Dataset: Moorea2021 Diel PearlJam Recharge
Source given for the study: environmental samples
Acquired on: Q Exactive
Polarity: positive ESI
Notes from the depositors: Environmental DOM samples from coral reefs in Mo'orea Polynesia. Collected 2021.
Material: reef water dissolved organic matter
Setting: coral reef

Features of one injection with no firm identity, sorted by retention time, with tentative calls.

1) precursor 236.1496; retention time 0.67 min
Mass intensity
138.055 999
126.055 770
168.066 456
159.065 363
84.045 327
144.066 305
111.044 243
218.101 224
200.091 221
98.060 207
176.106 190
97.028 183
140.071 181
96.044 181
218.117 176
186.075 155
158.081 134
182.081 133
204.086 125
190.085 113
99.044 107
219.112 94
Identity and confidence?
Unknown.

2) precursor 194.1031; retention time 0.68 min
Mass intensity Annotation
135.044 999
127.039 699 C6H7O3+ loss of CH9NO2
194.103 576 precursor
99.044 453 C5H7O2+ loss of C2H9NO3
85.029 397 C4H5O2+ loss of C3H11NO3
145.050 204 C6H9O4+ loss of CH7NO
88.022 201
130.050 190
97.028 175 C5H5O2+ loss of C2H11NO3
129.055 167 C6H9O3+ loss of CH7NO2
159.065 137 C7H11O4+ loss of H2O + NH3
101.023 96 C4H5O3+ loss of C3H11NO2
176.106 71
81.034 67 C5H5O+ loss of C2H11NO4
113.060 59 C6H9O2+ loss of CH7NO3
87.044 49 C4H7O2+ loss of C3H9NO3
141.055 49 C7H9O3+ loss of 2 H2O + NH3
107.049 48
177.076 43 C7H13O5+ loss of NH3
What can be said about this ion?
Likely formula C7H12O5 ([M+NH4]+, ion C7H16NO5+).

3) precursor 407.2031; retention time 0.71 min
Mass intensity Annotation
389.193 999 C17H29N2O8+ loss of H2O
321.166 707 C13H25N2O7+ loss of C4H6O2
407.202 595 precursor
303.156 302 C13H23N2O6+ loss of C4H8O3
172.097 241 C8H14NO3+
114.055 109 C5H8NO2+
97.029 103 C5H5O2+
285.145 97 C13H21N2O5+ loss of C4H10O4
138.055 94 C7H8NO2+
137.060 91 C8H9O2+
86.060 89 C4H8NO+
112.076 81 C6H10NO+
371.181 81 C17H27N2O7+ loss of 2 H2O
158.081 76 C7H12NO3+
389.146 74
267.134 74
179.070 73 C10H11O3+
178.087 72 C10H12NO2+
258.134 72 C12H20NO5+ loss of C5H11NO4
132.065 69 C5H10NO3+
128.071 68 C6H10NO2+
244.118 68 C11H18NO5+ loss of C6H13NO4
Identity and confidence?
Ion formula probably C17H31N2O9+. This scan alone may not settle the call.

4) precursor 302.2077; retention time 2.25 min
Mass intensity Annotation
240.123 999
102.091 713 C5H12NO+
257.150 567 C12H21N2O4+ loss of C2H7N
123.117 193 C9H15+ loss of C5H13N3O4
222.113 160
112.076 146 C6H10NO+ loss of C8H18N2O3
128.071 126 C6H10NO2+ loss of C8H18N2O2
194.118 50 C11H16NO2+ loss of C3H12N2O2
100.076 45 C5H10NO+
81.070 44 C6H9+
111.044 44 C6H7O2+ loss of C8H21N3O2
95.049 41 C6H7O+
What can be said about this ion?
Ion formula probably C14H28N3O4+. This spectrum alone may not be enough to confirm it.

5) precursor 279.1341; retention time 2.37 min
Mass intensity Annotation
279.134 999 precursor
261.123 113 C14H17N2O3+ loss of H2O
149.024 38 C8H5O3+ loss of C6H14N2O
233.129 37 C13H17N2O2+ loss of CH2O2
262.107 26 C14H16NO4+ loss of NH3
261.088 21
151.087 21 C8H11N2O+ loss of C6H8O3
235.145 17 C13H19N2O2+ loss of CO2
217.133 15 C13H17N2O+ loss of CH2O3
234.112 15 C13H16NO3+ loss of CH3NO
216.102 14 C13H14NO2+ loss of CH5NO2
197.092 14 C9H13N2O3+ loss of C5H6O
235.109 14 C12H15N2O3+ loss of C2H4O
83.049 14 C5H7O+ loss of C9H12N2O3
219.114 14 C12H15N2O2+ loss of C2H4O2
152.070 13 C8H10NO2+ loss of C6H9NO2
122.060 13 C7H8NO+ loss of C7H11NO3
247.108 12 C13H15N2O3+ loss of CH4O
217.099 12
165.091 11 C10H13O2+ loss of C4H6N2O2
233.094 11
219.055 10
What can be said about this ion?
Ion formula probably C14H19N2O4+. This scan alone may not settle the call.

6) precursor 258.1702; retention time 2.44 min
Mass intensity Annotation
258.171 999 precursor
114.091 750 C6H12NO+ loss of C7H12O3
241.155 331
240.123 243
123.117 206 C9H15+ loss of C4H9NO4
222.112 126
226.107 110
96.081 96 C6H10N+ loss of C7H14O4
128.070 87 C6H10NO2+ loss of C7H14O2
190.087 78
162.092 77 C10H12NO+ loss of C3H12O3
224.128 77 C12H18NO3+ loss of CH6O
98.060 74 C5H8NO+ loss of C8H16O3
240.087 70
240.065 70
131.118 68
241.107 62
140.144 60 C9H18N+ loss of C4H6O4
212.092 56
81.070 52 C6H9+ loss of C7H15NO4
194.080 50
166.086 49
Annotation?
Likely formula C13H23NO4 ([M+H]+, ion C13H24NO4+). This scan alone may not settle the call.
Structure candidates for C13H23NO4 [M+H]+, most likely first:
- 4-oxo-4-(2,2,6,6-tetramethylpiperidin-4-yl)oxybutanoic acid, CC1(C)CC(OC(=O)CCC(=O)O)CC(C)(C)N1 22%
- none of these 78%

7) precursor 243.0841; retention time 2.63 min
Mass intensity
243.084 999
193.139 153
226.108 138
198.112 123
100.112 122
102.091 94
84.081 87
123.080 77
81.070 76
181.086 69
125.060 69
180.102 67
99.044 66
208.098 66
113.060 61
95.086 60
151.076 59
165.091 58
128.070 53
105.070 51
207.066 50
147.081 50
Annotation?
Low-mass fragments fit 113.060 C6H9O2+, 105.070 C8H9+, 99.044 C5H7O2+, 84.081 C5H10N+, 81.070 C6H9+. Commonly read as 84.081 (lysine or pipecolate immonium), though other structures fit.

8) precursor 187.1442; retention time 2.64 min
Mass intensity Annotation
170.118 999 C9H16NO2+ loss of NH3
142.123 784 C8H16NO+ loss of CH3NO
163.941 111
128.071 92 C6H10NO2+ loss of C3H9N
111.044 66
128.951 64
127.095 61
141.091 58 C8H13O2+ loss of CH6N2
81.070 56 C6H9+ loss of C3H10N2O2
100.075 54 C5H10NO+ loss of C4H9NO
95.086 48 C7H11+ loss of C2H8N2O2
123.080 47 C8H11O+ loss of CH8N2O
109.065 46 C7H9O+ loss of C2H10N2O
151.076 46
105.935 43
127.075 43 C7H11O2+ loss of C2H8N2
Best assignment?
Tentatively N'-propylhexanediamide, CCCNC(=O)CCCCC(N)=O (C9H18N2O2, [M+H]+). Class: Fatty Acyls.
Structure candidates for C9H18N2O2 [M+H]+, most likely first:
- N'-propylhexanediamide, CCCNC(=O)CCCCC(N)=O 55%
- none of these 45%

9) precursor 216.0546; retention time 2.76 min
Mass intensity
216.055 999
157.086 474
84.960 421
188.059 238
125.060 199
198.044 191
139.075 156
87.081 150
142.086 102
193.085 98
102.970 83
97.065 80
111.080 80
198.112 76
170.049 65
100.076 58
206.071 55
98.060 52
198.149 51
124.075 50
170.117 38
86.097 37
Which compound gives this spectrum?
Neutral losses: H2O to 198.044, CO to 188.059, CH2O2 to 170.049. Low-mass fragments fit 142.086 C7H12NO2+, 125.060 C7H9O2+, 111.080 C7H11O+, 100.076 C5H10NO+, 98.060 C5H8NO+, 97.065 C6H9O+, 87.081 C5H11O+.

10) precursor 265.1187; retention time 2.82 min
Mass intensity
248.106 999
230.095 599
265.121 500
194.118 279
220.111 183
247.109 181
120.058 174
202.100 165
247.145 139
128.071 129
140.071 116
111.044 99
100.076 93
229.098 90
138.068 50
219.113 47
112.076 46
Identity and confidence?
Neutral losses: H2O to 247.109. Low-mass fragments fit 140.071 C7H10NO2+, 128.071 C6H10NO2+, 111.044 C6H7O2+, 100.076 C5H10NO+.

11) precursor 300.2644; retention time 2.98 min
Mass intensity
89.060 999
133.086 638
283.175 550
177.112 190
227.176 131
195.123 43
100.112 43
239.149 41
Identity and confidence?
Low-mass fragments fit 89.060 C4H9O2+. Commonly read as 89.060 (polyethylene glycol unit), though other structures fit.

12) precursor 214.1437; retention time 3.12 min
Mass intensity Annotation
214.144 999 precursor
197.081 710
86.097 690 C5H12N+ loss of C6H8O3
196.133 508 C11H18NO2+ loss of H2O
186.149 255 C10H20NO2+ loss of CO
168.138 241 C10H18NO+ loss of CH2O2
128.071 156 C6H10NO2+ loss of C5H10O
179.070 137
140.071 77 C7H10NO2+ loss of C4H10O
111.044 75 C6H7O2+ loss of C5H13NO
151.075 70 C9H11O2+ loss of C2H9NO
87.080 69 C5H11O+ loss of C6H9NO2
182.081 60
168.102 60 C9H14NO2+ loss of C2H6O
196.097 59
112.076 51 C6H10NO+ loss of C5H10O2
154.086 49 C8H12NO2+ loss of C3H8O
110.060 44 C6H8NO+ loss of C5H12O2
105.070 43 C8H9+ loss of C3H11NO3
100.076 42 C5H10NO+ loss of C6H10O2
114.091 42 C6H12NO+ loss of C5H8O2
100.112 37 C6H14N+ loss of C5H6O3
What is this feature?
Ion formula C11H20NO3+; adduct and structure open.

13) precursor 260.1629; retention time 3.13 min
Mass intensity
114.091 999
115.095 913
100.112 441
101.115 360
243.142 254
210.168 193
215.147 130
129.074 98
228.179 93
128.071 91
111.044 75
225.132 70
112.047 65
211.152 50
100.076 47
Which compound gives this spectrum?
Low-mass fragments fit 128.071 C6H10NO2+, 114.091 C6H12NO+, 111.044 C6H7O2+, 100.112 C6H14N+.

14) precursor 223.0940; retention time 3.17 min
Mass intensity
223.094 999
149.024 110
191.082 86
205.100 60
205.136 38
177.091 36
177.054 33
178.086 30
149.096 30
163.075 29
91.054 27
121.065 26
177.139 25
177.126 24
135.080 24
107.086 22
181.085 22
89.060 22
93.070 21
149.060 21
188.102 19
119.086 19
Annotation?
Ion formula C10H16NaO4+; adduct and structure open. This ion alone may not settle the call.

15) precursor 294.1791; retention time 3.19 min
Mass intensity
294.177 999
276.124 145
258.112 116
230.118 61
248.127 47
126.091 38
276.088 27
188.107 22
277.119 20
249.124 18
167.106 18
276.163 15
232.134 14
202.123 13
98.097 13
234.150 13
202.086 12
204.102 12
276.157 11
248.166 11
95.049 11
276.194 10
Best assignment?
Low-mass fragments fit 126.091 C7H12NO+, 98.097 C6H12N+, 95.049 C6H7O+.
